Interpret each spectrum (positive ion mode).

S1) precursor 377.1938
over 40%: 359.184 [C21H27O5+ (loss of H2O)], 341.174 [C21H25O4+ (loss of 2 H2O)], 331.189 [C20H27O4+ (loss of CH2O2)], 313.179 [C20H25O3+ (loss of CH2O2 + H2O)], 221.153 [C14H21O2+ (loss of C7H8O4)], 203.143 [C14H19O+ (loss of C7H10O5)], 201.163 [C15H21+ (loss of C6H8O6)], 175.148 [C13H19+], 159.116 [C12H15+], 147.117 [C11H15+], 145.101 [C11H13+], 133.101 [C10H13+], 119.085 [C9H11+], 109.101 [C8H13+], 107.085 [C8H11+], 85.028 [C4H5O2+]
10 to 40%: 95.085 [C7H11+], 87.044 [C4H7O2+]
Interpretation: Ion C21H29O6+, likely [M+H]+ of C21H28O6; structure open. (p = 0.75). tR 5.0 min.

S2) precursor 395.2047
over 40%: 359.184 [C21H27O5+ (loss of 2 H2O)], 309.168 [C17H25O5+ (loss of C4H6O2)], 291.159 [C17H23O4+ (loss of C4H8O3)], 263.164 [C16H23O3+ (loss of C5H8O4)], 245.153 [C16H21O2+ (loss of C5H10O5)], 221.153 [C14H21O2+ (loss of C7H10O5)], 159.116 [C12H15+], 139.111 [C9H15O+], 135.117 [C10H15+], 133.101 [C10H13+], 119.085 [C9H11+], 111.117 [C8H15+], 109.101 [C8H13+], 107.085 [C8H11+], 95.085 [C7H11+], 85.028 [C4H5O2+], 81.070 [C6H9+], 69.070 [C5H9+]
Interpretation: Ion C21H31O7+, likely [M+H]+ of C21H30O7; structure open. This scan alone may not settle the call. (p = 0.75). tR 5.0 min.
Ranked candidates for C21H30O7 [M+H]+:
- 0.28 Emerone C, Cc1oc(=O)c2c(c1C)OC1(C)C(C2)C(C)C(C)(O)OC1C(O)C(=O)C(C)C
- 0.72 other

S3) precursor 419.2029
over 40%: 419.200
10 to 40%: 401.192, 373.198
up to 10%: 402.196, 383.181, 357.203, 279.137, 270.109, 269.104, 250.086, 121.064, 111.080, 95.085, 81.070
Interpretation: Tentative formulas, best first: C21H32NaO7+ 0.67. Top candidate: [M+Na]+ of C21H32O7. Assuming C21H32NaO7+: assigned ions: 401.192 C21H30NaO6+, 373.198 C20H30NaO5+, 357.203 C20H30NaO4+, 279.137 C19H19O2+, 121.064 C8H9O+, 111.080 C7H11O+, 95.085 C7H11+, 81.070 C6H9+. Mass differences fit H2O to 401.192, CH2O2 to 373.198. tR 5.1 min.

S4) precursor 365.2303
over 40%: 231.138 [C15H19O2+ (loss of C6H14O3)], 213.127, 177.163 [C13H21+ (loss of C8H12O5)], 121.101
10 to 40%: 365.232 [C21H33O5+ precursor], 347.220 [C21H31O4+ (loss of H2O)], 329.210 [C21H29O3+ (loss of 2 H2O)], 321.169 [C18H25O5+ (loss of C3H8)], 175.075 [C11H11O2+ (loss of C10H22O3)], 173.096 [C12H13O+ (loss of C9H20O4)], 135.117 [C10H15+], 119.085 [C9H11+], 109.101 [C8H13+], 107.085 [C8H11+], 95.085 [C7H11+], 93.070 [C7H9+], 81.070 [C6H9+], 69.070 [C5H9+]
Interpretation: Best ion formula, uncertain: C21H33O5+. This scan alone may not settle the call. (p = 0.84). tR 5.1 min.

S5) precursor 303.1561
over 40%: 303.156 [C16H24NaO4+ precursor], 113.059 [C6H9O2+ (loss of C10H15NaO2)]
up to 10%: 259.166 [C15H24NaO2+ (loss of CO2)]
Interpretation: Likely CC1CCCC=CC2CC(O)CC2C(O)C=CC(=O)O1 (C16H24O4, [M+Na]+). (p = 0.71). tR 5.1 min.
Ranked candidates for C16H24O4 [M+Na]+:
- 0.71 CC1CCCC=CC2CC(O)CC2C(O)C=CC(=O)O1
- 0.07 CC1CCC2C(C)C(=O)OC34CC23C1CCC(C)(O)O4
- 0.22 other

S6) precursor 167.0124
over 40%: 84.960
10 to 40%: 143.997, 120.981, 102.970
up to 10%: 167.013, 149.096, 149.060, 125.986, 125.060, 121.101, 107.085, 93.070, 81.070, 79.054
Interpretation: Reads as inorganic or metal-containing ion. (p = 0.80). tR 5.2 min.

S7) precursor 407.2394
over 40%: 407.240 [C21H36NaO6+ precursor]
10 to 40%: 277.140 [C14H22NaO4+ (loss of C7H14O2)]
up to 10%: 389.240, 329.210 [C21H29O3+ (loss of H7NaO3)], 311.199 [C21H27O2+ (loss of H9NaO4)], 281.133, 278.144, 230.044, 145.101 [C11H13+], 123.044 [C7H7O2+], 121.101, 120.065, 119.085 [C9H11+], 109.101 [C8H13+], 107.085 [C8H11+], 95.085 [C7H11+], 93.070 [C7H9+], 81.070 [C6H9+]
Interpretation: Best ion formula, uncertain: C21H36NaO6+. (p = 0.61). tR 5.2 min.

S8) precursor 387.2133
over 40%: 387.214 [C21H32NaO5+ precursor]
10 to 40%: 247.167 [C14H24NaO2+ (loss of C7H8O3)]
up to 10%: 369.205, 347.152, 329.211 [C21H29O3+ (loss of H3NaO2)], 248.170, 173.133 [C13H17+], 163.036 [C7H8NaO3+], 159.117 [C12H15+], 145.101 [C11H13+], 135.116 [C10H15+], 121.101, 109.101 [C8H13+], 107.085 [C8H11+], 95.085 [C7H11+], 93.070 [C7H9+], 81.070 [C6H9+], 67.054 [C5H7+]
Interpretation: Ion C21H32NaO5+, likely [M+Na]+ of C21H32O5; structure open. (p = 0.86). tR 5.2 min.
Ranked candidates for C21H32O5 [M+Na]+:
- 0.17 Talarolutin B, CC1CC(=O)C2=C(O1)OC1(C)CCC3C(C)(C)C(O)CC(O)C3(C)C1C2
- 0.04 Tricycloalternarene E, CC(CO)CCCC(C)C1=CCC2(C)OC3=C(CC12O)C(=O)C(O)CC3
- 0.03 Tricycloalternarene 6b, CC(CCC(O)C(C)(C)O)C1=CCC2(C)OC3=C(CC12)C(=O)C(O)CC3
- 0.03 Tricycloalternarene 6a, CC(CCC(O)C(C)(C)O)C1=CCC2(C)OC3=C(CC12)C(=O)CCC3O
- 0.73 other

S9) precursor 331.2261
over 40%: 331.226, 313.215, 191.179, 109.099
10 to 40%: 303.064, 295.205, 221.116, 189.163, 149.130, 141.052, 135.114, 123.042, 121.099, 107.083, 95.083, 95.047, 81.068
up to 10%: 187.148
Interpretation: Mass differences fit H2O to 313.215, 2 H2O to 295.205. tR 5.2 min.

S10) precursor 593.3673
over 40%: 413.304 [C27H41O3+ (loss of C6H12O6)], 271.205 [C19H27O+], 253.195 [C19H25+]
10 to 40%: 431.314 [C27H43O4+ (loss of C6H10O5)], 355.262 [C24H35O2+], 272.209
up to 10%: 432.318, 414.307, 254.198, 159.117 [C12H15+], 157.101 [C12H13+], 147.116 [C11H15+], 121.101, 113.059 [C6H9O2+], 109.101 [C8H13+], 107.085 [C8H11+], 85.028 [C4H5O2+]
Interpretation: [M+H]+ of C33H52O9; a weak lead is CC1C2C(CC3C4CC=C5CC(O)CCC5(C)C4CCC32C)OC12CCC(C)(COC1OC(CO)C(O)C(O)C1O)O2 or something close to it. (p = 0.50). tR 5.2 min.

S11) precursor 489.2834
over 40%: 471.305, 447.300, 345.205 [C21H29O4+ (loss of C7H12O3)], 251.091 [C13H15O5+], 247.132 [C15H19O3+], 165.127 [C11H17O+], 123.117 [C9H15+], 107.085 [C8H11+]
10 to 40%: 453.256, 411.282, 189.091 [C12H13O2+], 159.116 [C12H15+], 121.101, 113.059 [C6H9O2+], 95.085 [C7H11+], 85.065 [C5H9O+], 83.085 [C6H11+], 81.070 [C6H9+]
Interpretation: Composition C28H41O7+; not identified further. This scan alone may not settle the call. (p = 0.97). tR 5.2 min.

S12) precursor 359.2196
over 40%: 359.220 [C22H31O4+ precursor], 341.210 [C22H29O3+ (loss of H2O)], 180.138
10 to 40%: 342.214, 323.199 [C22H27O2+ (loss of 2 H2O)], 299.183, 282.170, 272.080, 203.106 [C13H15O2+ (loss of C9H16O2)], 151.039 [C8H7O3+], 135.117 [C10H15+], 135.044 [C8H7O2+], 109.101 [C8H13+], 107.085 [C8H11+], 107.049 [C7H7O+], 97.065 [C6H9O+], 95.085 [C7H11+], 81.070 [C6H9+]
Interpretation: Best ion formula, uncertain: C22H31O4+. This scan alone may not settle the call. (p = 0.79). tR 5.2 min.

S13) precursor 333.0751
over 40%: 333.075 [C20H13O5+ precursor]
10 to 40%: 305.080 [C19H13O4+ (loss of CO)], 289.049
up to 10%: 315.195, 315.065 [C20H11O4+ (loss of H2O)], 306.084, 304.072, 293.058, 291.064 [C18H11O4+ (loss of C2H2O)], 290.052, 287.070 [C19H11O3+ (loss of CH2O2)], 273.054, 263.070 [C17H11O3+ (loss of C3H2O2)], 201.163, 175.148, 150.055, 119.085, 107.049
Interpretation: Ion C20H13O5+, likely [M+H]+ of C20H12O5; structure open. (p = 0.80). tR 5.3 min.
Ranked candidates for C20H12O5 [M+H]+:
- 0.11 1,4,9-trihydroxy-1,2-dihydroperylene-3,10-dione, O=c1ccc2c3c(c4ccc(O)c5c(=O)ccc2c45)C(O)CC(O)=c13
- 0.89 other

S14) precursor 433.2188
over 40%: 433.218 [C22H34NaO7+ precursor], 401.193 [C21H30NaO6+ (loss of CH4O)]
10 to 40%: 402.196
up to 10%: 415.206, 391.209 [C20H32NaO6+ (loss of C2H2O)]
Interpretation: Ion C22H34NaO7+, likely [M+Na]+ of C22H34O7; structure open. (p = 0.87). tR 5.3 min.

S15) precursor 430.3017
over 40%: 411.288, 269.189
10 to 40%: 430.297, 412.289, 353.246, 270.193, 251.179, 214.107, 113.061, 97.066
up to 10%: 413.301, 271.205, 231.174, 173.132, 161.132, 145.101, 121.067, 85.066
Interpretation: Low-mass fragments fit 173.132 C13H17+, 161.132 C12H17+, 145.101 C11H13+. tR 5.3 min.

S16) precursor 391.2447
over 40%: 391.245 [C21H36NaO5+ precursor]
10 to 40%: 149.023 [C8H5O3+]
up to 10%: 321.167 [C16H26NaO5+ (loss of C5H10)], 167.034 [C8H7O4+], 109.101 [C8H13+], 71.085 [C5H11+], 57.070 [C4H9+]
Interpretation: Best ion formula, uncertain: C21H36NaO5+. This scan alone may not settle the call. (p = 0.75). tR 5.3 min.

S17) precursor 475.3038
over 40%: 475.305 [C28H43O6+ precursor], 457.295 [C28H41O5+ (loss of H2O)], 439.284 [C28H39O4+ (loss of 2 H2O)], 297.184 [C20H25O2+ (loss of C8H18O4)], 137.062, 113.062
10 to 40%: 458.299, 440.287, 421.273 [C28H37O3+ (loss of 3 H2O)], 399.253 [C25H35O4+ (loss of C3H8O2)], 381.241 [C25H33O3+ (loss of C3H10O3)], 327.231 [C22H31O2+ (loss of C6H12O4)], 145.104, 121.104, 111.083, 95.088, 95.051, 67.056
Interpretation: Composition C28H43O6+; not identified further. This scan alone may not settle the call. (p = 0.95). tR 5.3 min.

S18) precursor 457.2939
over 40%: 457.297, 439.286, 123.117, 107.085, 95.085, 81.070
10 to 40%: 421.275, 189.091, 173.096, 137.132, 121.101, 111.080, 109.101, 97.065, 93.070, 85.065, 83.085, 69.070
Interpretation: Low-mass fragments fit 137.132 C10H17+, 123.117 C9H15+, 111.080 C7H11O+, 109.101 C8H13+, 107.085 C8H11+, 97.065 C6H9O+, 95.085 C7H11+, 93.070 C7H9+, 85.065 C5H9O+, 83.085 C6H11+, 81.070 C6H9+, 69.070 C5H9+. tR 5.3 min.

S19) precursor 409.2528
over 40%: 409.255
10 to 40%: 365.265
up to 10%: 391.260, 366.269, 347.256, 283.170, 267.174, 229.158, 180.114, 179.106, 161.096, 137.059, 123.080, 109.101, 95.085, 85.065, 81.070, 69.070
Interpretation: Low-mass fragments fit 137.059 C8H9O2+, 123.080 C8H11O+, 109.101 C8H13+, 95.085 C7H11+, 85.065 C5H9O+, 81.070 C6H9+, 69.070 C5H9+. tR 5.4 min.

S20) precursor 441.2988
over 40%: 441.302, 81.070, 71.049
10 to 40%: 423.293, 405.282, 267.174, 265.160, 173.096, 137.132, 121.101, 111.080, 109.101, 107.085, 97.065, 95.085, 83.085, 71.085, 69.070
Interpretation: Tentative formulas, best first: C28H41O4+ 0.65. Assuming C28H41O4+: peaks explained: 267.174 C19H23O+, 173.096 C12H13O+, 137.132 C10H17+, 111.080 C7H11O+, 109.101 C8H13+, 107.085 C8H11+, 97.065 C6H9O+, 95.085 C7H11+, 83.085 C6H11+, 81.070 C6H9+, 71.085 C5H11+, 71.049 C4H7O+, 69.070 C5H9+. tR 5.4 min.

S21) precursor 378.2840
over 40%: 361.202, 343.189, 277.216 [C18H29O2+ (loss of CH11NO4)], 263.236 [C18H31O+ (loss of CH9NO5)], 229.158, 221.153, 189.112 [C9H17O4+ (loss of C10H23NO2)], 147.116 [C11H15+], 133.101 [C10H13+], 125.096 [C8H13O+], 119.085 [C9H11+], 109.101 [C8H13+], 107.085 [C8H11+], 97.101 [C7H13+], 95.085 [C7H11+], 81.070 [C6H9+], 69.070 [C5H9+], 67.054 [C5H7+]
Interpretation: Ion C19H40NO6+, likely [M+NH4]+ of C19H36O6; structure open. (p = 0.79). tR 5.4 min.

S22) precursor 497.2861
over 40%: 497.285 [C28H42NaO6+ precursor]
10 to 40%: 479.275 [C28H40NaO5+ (loss of H2O)]
up to 10%: 480.281, 478.263, 465.257, 461.266, 456.170, 388.217, 387.213 [C21H32NaO5+ (loss of C7H10O)], 371.216, 289.141 [C15H22NaO4+], 209.117 [C12H17O3+], 173.095 [C12H13O+], 135.080 [C9H11O+], 123.116 [C9H15+], 107.085 [C8H11+], 95.085 [C7H11+], 81.070 [C6H9+]
Interpretation: Best ion formula, uncertain: C28H42NaO6+. (p = 0.79). tR 5.4 min.

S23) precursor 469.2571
over 40%: 177.163 [C13H21+], 107.085 [C8H11+]
10 to 40%: 437.193, 409.274, 399.179 [C23H27O6+ (loss of C5H10)], 347.042, 313.216 [C21H29O2+ (loss of C7H8O4)], 273.075 [C15H13O5+ (loss of C13H24O)], 159.116 [C12H15+], 147.117 [C11H15+], 145.101 [C11H13+], 133.101 [C10H13+], 121.101, 119.085 [C9H11+], 109.101 [C8H13+], 105.070 [C8H9+], 95.085 [C7H11+]
up to 10%: 229.158 [C16H21O+]
Interpretation: Best ion formula, uncertain: C28H37O6+. This scan alone may not settle the call. (p = 0.85). tR 5.4 min.

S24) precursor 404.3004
over 40%: 265.158, 229.143 [C12H21O4+ (loss of C9H21NO2)], 197.044, 109.101 [C8H13+]
10 to 40%: 351.252 [C21H35O4+ (loss of 2 H2O + NH3)], 346.106, 277.216 [C18H29O2+ (loss of C3H13NO4)], 269.174, 263.142, 173.117 [C9H17O3+], 123.116 [C9H15+], 121.101, 111.080 [C7H11O+], 107.085 [C8H11+], 95.085 [C7H11+], 93.070 [C7H9+], 81.070 [C6H9+], 67.054 [C5H7+]
Interpretation: Ion C21H42NO6+, likely [M+NH4]+ of C21H38O6; structure open. This scan alone may not settle the call. (p = 0.90). tR 5.5 min.

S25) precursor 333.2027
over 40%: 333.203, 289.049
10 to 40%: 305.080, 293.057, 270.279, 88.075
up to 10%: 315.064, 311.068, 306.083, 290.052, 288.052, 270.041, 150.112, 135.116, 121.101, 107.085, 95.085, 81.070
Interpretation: Composition C18H30NaO4+; not identified further. This scan alone may not settle the call. tR 5.5 min.

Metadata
Sample origin: Alternaria
Acquired on: Q Exactive
Time: 3 weeks
Method: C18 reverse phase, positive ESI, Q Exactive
Material: fungal culture extract
Extract: ethyl acetate
Study: Chemical and Genetic Fungal Diversity
Tags: LCMS, ALTERNARIA
